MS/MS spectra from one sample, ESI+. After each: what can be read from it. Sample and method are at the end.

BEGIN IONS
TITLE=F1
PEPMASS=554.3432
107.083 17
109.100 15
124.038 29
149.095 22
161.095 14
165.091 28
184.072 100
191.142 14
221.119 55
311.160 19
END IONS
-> By mass alone: 149.095 C10H13O+, 109.100 C8H13+. No confident formula. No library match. RT 3.2 min.

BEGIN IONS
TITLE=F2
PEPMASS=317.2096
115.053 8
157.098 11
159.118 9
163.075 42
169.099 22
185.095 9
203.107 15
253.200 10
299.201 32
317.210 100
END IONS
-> Likely formula C20H28O3 ([M+H]+, ion C20H29O3+). RT 3.0 min.

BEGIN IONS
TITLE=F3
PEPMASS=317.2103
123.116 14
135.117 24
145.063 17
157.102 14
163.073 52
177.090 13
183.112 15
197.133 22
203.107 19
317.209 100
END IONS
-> Likely formula C20H28O3 ([M+H]+, ion C20H29O3+). RT 3.0 min.

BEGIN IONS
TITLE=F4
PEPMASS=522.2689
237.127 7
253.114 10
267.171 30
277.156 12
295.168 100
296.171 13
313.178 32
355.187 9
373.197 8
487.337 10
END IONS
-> Ion formula probably C27H40NO9+. Estimated probability 0.53. RT 3.2 min.
Peak formulas, by exact mass: 277.156 C20H21O+ | 295.168 C20H23O2+ | 313.178 C20H25O3+ | 355.187 C22H27O4+

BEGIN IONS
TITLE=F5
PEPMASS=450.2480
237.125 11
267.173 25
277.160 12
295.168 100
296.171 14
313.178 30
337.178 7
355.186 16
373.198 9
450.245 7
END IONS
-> No confident formula. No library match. RT 3.3 min.

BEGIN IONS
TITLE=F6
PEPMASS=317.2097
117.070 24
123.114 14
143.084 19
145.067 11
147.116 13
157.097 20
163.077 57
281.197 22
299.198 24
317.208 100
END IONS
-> Ion formula probably C20H29O3+. RT 3.0 min.

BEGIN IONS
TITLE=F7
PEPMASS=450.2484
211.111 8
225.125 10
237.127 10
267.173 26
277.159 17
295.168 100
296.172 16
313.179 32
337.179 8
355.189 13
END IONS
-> No confident formula. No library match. RT 2.7 min.

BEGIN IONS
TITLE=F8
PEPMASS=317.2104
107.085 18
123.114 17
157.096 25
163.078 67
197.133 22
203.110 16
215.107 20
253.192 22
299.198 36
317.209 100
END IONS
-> Ion formula probably C20H29O3+. RT 3.0 min.

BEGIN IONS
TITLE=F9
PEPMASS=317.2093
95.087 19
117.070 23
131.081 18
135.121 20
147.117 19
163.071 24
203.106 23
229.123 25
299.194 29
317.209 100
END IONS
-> The ion is C20H29O3+. RT 3.0 min.

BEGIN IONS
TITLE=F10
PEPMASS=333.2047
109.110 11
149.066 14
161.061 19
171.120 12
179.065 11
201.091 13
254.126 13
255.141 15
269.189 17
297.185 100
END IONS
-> Likely formula C20H28O4 ([M+H]+, ion C20H29O4+). RT 2.9 min.

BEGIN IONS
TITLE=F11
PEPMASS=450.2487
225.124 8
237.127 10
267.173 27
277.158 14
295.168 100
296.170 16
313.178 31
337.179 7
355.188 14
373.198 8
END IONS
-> No confident formula. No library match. RT 3.2 min.

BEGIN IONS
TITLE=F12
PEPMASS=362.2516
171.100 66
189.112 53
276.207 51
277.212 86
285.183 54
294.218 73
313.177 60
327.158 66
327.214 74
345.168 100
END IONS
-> Likely formula C18H32O6 ([M+NH4]+, ion C18H36NO6+). RT 2.9 min.

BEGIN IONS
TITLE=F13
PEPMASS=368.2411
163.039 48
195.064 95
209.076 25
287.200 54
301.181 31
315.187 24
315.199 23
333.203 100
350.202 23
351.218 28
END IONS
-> The ion is C20H34NO5+. RT 3.1 min.

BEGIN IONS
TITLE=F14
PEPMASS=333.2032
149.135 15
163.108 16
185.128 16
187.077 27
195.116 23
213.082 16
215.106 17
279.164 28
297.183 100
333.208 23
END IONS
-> Ion formula probably C20H29O4+. A better scan would help confirm this. Much of the strong signal is not assigned to this ion. RT 2.9 min.

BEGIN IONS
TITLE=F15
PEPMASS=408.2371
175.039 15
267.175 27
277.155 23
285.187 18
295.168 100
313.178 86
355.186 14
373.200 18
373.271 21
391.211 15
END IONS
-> Likely formula C22H30O6 ([M+NH4]+, ion C22H34NO6+). RT 3.0 min.

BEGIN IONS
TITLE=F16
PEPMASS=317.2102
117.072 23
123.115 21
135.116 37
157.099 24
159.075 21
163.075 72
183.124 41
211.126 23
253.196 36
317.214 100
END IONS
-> By mass alone: 135.116 C10H15+. No confident formula. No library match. RT 3.0 min.

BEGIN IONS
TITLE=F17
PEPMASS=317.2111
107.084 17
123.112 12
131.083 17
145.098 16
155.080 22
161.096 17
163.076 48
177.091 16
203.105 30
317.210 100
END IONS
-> Ion formula probably C20H29O3+. RT 3.0 min.

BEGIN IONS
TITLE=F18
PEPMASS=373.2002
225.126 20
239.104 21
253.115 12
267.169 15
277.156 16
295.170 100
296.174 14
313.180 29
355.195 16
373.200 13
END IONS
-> Precursor loses C2H4O2 to 313.180. No confident formula. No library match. RT 3.2 min.

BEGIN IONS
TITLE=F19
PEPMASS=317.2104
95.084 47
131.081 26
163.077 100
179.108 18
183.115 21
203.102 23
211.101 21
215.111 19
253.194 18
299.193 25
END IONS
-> Precursor loses CH2O2 + H2O to 253.194. By mass alone: 95.084 C7H11+. No confident formula. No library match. RT 3.0 min.

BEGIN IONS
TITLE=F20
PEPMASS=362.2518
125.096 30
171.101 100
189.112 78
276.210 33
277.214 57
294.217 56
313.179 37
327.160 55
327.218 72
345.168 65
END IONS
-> The ion is C18H36NO6+. A better scan would help confirm this. RT 3.2 min.

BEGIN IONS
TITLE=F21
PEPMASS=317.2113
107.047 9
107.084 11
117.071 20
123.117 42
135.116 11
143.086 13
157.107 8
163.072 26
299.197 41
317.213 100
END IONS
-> By mass alone: 135.116 C10H15+, 107.084 C8H11+. No confident formula. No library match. RT 3.1 min.

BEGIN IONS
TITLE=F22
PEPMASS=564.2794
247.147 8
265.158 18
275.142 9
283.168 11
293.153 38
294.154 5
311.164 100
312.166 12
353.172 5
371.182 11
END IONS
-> Likely formula C29H38O10 ([M+NH4]+, ion C29H42NO10+). RT 3.0 min.

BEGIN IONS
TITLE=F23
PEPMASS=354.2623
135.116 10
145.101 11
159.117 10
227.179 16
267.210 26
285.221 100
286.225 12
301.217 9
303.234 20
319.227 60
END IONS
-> Likely formula C20H32O4 ([M+NH4]+, ion C20H36NO4+). RT 2.9 min.

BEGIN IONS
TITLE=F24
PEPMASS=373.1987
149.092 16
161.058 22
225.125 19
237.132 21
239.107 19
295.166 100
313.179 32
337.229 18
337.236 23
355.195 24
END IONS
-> The ion is C22H29O5+. RT 3.0 min.

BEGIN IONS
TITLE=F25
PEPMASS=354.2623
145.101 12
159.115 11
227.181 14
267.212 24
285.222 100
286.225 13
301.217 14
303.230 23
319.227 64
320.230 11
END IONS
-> Likely formula C20H32O4 ([M+NH4]+, ion C20H36NO4+). RT 2.7 min.

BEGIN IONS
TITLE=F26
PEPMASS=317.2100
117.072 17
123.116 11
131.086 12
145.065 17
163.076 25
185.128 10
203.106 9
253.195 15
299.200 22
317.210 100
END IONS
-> Likely formula C20H28O3 ([M+H]+, ion C20H29O3+). RT 3.0 min.

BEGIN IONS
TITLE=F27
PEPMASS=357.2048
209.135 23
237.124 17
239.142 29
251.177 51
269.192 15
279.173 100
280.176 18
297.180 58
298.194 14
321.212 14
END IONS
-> Ion formula probably C22H29O4+. RT 2.7 min.

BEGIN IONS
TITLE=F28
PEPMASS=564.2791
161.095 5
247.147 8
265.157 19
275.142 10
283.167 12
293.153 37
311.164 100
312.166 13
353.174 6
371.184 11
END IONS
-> Likely formula C29H38O10 ([M+NH4]+, ion C29H42NO10+). RT 3.3 min.

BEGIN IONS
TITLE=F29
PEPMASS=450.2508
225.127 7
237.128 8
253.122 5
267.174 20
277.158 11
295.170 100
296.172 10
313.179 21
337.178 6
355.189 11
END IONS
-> No confident formula. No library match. RT 3.2 min.

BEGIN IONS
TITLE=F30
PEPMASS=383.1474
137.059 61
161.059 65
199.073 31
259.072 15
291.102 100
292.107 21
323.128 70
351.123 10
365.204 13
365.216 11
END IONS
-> No confident formula. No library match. RT 3.0 min.

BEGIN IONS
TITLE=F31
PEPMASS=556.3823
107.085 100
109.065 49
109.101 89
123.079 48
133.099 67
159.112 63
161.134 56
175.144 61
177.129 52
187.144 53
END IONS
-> By mass alone: 109.101 C8H13+, 109.065 C7H9O+, 107.085 C8H11+. No confident formula. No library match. RT 2.9 min.

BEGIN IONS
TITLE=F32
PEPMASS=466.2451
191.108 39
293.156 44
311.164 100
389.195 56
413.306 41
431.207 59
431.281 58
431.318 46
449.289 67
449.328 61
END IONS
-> Precursor loses H2O + NH3 to 431.207. No confident formula. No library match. RT 2.7 min.

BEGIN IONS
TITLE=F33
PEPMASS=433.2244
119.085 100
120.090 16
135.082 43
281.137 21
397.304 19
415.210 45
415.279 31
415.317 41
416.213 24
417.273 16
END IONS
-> By mass alone: 119.085 C9H11+. No confident formula. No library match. RT 3.3 min.

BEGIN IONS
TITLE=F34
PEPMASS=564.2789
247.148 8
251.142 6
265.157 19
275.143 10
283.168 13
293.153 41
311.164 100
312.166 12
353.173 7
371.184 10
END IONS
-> Likely formula C29H38O10 ([M+NH4]+, ion C29H42NO10+). RT 3.3 min.

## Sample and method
Organism: Euphorbia abdelkuri
Instrument: maXis
Method: LC-MS/MS reverse phase C18, ESI positive, qTOF maXis II
Material: whole plant, pooled specimens
Setting: botanical garden greenhouse
Extract: ethyl acetate then acetonitrile
Data set: Metabolomic profiles of 43 Euphorbia species
